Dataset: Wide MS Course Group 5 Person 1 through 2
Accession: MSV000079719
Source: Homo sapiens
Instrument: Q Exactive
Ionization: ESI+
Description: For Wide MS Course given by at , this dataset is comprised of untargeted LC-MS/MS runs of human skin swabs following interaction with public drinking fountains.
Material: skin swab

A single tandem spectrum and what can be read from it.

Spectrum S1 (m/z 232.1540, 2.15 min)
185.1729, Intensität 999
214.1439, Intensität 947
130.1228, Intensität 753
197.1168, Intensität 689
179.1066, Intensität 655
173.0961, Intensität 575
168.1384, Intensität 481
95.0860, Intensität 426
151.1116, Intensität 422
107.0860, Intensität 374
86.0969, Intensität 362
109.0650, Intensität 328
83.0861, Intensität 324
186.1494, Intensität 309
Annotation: Ion formula probably C11H22NO4+.
